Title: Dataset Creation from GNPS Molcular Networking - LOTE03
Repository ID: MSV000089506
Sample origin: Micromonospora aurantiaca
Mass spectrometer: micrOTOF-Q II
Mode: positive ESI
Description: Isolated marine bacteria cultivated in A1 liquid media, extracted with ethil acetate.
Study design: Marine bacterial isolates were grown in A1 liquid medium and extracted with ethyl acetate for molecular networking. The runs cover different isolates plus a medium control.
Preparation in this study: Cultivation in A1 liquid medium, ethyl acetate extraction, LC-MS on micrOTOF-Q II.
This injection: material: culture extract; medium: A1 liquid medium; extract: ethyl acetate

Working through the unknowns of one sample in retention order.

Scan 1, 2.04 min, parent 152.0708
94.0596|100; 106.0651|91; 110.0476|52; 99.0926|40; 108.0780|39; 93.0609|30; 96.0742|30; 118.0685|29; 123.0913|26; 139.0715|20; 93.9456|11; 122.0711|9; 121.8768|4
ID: Likely formula C8H9NO2 ([M+H]+, ion C8H10NO2+). Much of the strong signal is not assigned to this ion.

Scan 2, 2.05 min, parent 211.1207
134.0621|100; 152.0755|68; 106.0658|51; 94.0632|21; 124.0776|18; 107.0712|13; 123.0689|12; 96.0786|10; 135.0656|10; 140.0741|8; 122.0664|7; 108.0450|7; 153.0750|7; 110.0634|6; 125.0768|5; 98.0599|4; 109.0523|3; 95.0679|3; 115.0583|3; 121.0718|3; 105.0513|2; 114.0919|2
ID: Possibly a dimer of the ion at 106.0658. By mass alone: 124.0776 C7H10NO+, 106.0658 C7H8N+. No confident formula. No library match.

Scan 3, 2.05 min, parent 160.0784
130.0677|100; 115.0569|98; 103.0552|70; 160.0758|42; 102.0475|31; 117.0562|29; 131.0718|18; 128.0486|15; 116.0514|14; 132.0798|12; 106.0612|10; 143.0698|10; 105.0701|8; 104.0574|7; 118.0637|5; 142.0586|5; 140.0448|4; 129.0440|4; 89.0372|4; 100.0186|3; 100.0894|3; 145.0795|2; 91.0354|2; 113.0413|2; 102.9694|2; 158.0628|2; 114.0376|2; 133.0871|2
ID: Likely formula C10H9NO ([M+H]+, ion C10H10NO+).

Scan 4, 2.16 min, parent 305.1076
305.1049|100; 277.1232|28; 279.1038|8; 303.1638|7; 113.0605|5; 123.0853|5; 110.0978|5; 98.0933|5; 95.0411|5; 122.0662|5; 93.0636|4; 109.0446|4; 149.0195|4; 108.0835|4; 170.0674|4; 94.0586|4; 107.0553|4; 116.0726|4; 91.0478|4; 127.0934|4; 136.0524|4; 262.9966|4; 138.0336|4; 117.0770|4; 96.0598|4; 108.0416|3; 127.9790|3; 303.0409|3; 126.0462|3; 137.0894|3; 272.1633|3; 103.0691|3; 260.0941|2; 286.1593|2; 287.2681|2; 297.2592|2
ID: By mass alone: 116.0726 C5H10NO2+, 110.0978 C7H12N+. No confident formula. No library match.

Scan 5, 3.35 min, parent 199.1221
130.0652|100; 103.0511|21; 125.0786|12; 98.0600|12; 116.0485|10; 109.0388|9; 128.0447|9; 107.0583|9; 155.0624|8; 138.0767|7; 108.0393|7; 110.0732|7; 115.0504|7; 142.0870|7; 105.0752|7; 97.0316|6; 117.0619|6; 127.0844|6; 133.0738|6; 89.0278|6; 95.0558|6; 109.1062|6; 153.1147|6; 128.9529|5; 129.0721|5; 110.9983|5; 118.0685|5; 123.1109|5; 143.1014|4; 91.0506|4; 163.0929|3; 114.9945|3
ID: Formula candidates: C13H15N2+, score 0.49. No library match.

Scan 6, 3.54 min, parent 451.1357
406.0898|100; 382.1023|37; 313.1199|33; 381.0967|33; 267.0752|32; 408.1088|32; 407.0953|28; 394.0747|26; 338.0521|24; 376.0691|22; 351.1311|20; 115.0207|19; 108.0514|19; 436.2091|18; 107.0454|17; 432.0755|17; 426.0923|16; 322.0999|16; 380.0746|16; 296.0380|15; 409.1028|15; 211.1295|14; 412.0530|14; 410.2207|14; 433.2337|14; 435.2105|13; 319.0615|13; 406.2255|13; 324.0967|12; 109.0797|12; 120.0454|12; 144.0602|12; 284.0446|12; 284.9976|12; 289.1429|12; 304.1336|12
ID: Formula candidates: C20H23N2O10+, score 0.13. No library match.

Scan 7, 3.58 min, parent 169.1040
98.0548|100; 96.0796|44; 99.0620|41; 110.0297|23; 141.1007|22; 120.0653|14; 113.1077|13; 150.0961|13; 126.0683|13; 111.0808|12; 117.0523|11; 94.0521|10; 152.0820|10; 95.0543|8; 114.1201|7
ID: Losses from the precursor: C3H9N to 110.0297. No confident formula. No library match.

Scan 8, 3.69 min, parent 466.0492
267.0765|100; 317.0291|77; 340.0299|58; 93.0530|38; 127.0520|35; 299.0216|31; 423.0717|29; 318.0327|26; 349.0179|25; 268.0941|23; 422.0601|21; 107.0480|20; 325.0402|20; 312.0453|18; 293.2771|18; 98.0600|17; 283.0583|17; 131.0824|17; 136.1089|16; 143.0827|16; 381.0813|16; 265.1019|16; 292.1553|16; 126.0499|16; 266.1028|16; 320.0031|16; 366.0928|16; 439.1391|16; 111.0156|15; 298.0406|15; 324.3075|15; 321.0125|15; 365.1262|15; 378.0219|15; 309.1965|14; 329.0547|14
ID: Losses from the precursor: CO2 to 422.0601. By mass alone: 93.0530 C3H9O3+. No confident formula. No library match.

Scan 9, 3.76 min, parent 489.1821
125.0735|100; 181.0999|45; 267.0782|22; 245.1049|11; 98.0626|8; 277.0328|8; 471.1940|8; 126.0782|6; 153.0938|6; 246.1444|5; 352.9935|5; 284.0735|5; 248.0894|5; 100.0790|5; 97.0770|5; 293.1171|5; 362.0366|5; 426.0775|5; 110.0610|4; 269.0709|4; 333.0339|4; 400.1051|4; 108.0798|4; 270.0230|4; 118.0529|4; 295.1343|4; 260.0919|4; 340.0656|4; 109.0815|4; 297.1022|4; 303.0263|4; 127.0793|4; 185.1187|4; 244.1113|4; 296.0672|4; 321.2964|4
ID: Tentative composition C20H33N4O6S2+. A better scan would help confirm this.

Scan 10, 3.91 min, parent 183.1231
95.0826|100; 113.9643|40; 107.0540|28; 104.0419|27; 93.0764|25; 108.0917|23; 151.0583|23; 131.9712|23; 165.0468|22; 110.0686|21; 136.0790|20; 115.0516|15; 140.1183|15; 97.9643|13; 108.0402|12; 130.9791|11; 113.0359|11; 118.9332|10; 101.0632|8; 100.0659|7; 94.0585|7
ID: Losses from the precursor: HNCO to 140.1183, C2H5NO2 to 108.0917. No confident formula. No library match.

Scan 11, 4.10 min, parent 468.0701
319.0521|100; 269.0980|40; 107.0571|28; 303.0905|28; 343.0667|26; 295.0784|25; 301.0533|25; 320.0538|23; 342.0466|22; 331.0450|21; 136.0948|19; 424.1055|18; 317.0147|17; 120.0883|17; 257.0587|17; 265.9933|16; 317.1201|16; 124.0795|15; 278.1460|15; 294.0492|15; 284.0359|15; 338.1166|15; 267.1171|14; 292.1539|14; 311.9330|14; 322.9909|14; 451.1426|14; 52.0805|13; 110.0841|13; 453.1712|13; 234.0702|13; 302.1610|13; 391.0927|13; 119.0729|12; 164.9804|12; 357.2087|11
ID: No confident formula. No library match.

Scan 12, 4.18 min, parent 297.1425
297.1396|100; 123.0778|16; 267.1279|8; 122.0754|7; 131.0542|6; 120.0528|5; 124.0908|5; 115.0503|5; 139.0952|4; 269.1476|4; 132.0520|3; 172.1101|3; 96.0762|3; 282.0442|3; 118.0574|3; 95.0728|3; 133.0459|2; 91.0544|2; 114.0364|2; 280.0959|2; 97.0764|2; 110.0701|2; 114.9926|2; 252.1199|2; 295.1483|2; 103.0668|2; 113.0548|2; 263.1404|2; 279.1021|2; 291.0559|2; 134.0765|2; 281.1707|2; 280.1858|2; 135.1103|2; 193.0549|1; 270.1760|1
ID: Losses from the precursor: CO to 269.1476, CH3NO to 252.1199. No confident formula. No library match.

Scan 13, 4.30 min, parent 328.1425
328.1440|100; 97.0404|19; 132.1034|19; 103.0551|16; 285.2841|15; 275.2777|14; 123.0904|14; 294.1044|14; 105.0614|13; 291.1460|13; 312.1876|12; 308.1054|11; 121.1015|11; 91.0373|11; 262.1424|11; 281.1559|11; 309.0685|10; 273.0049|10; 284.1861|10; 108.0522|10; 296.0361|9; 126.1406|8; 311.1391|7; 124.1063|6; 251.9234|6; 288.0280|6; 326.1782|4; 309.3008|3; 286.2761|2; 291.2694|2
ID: By mass alone: 97.0404 C4H5N2O+, 91.0373 C3H7O3+. No confident formula. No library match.

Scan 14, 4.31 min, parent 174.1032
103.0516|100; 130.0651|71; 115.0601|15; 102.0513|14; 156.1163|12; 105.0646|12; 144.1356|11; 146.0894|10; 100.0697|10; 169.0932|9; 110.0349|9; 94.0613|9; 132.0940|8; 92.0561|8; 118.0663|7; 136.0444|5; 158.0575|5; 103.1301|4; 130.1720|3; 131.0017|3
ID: Likely formula C10H11N3 ([M+H]+, ion C10H12N3+). Much of the strong signal is not assigned to this ion.

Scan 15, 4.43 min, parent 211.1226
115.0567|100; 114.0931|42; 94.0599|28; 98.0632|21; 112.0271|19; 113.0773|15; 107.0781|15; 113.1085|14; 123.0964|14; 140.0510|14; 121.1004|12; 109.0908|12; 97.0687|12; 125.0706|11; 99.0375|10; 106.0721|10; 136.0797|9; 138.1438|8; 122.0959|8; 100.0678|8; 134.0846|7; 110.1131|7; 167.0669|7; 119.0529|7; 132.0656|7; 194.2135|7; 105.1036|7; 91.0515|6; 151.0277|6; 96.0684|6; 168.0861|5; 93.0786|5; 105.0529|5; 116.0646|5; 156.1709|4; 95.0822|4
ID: By mass alone: 114.0931 C6H12NO+, 113.1085 C6H13N2+, 105.1036 C4H13N2O+. No confident formula. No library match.

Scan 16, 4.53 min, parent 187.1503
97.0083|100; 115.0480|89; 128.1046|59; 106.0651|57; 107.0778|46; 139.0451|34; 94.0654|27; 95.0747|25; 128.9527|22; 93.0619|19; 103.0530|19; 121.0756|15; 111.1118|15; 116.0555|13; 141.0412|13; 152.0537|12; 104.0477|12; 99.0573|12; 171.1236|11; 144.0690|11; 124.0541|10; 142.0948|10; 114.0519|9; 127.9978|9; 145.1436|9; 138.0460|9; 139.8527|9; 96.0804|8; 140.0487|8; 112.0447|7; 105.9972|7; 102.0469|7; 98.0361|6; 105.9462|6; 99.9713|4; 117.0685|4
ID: No confident formula. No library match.
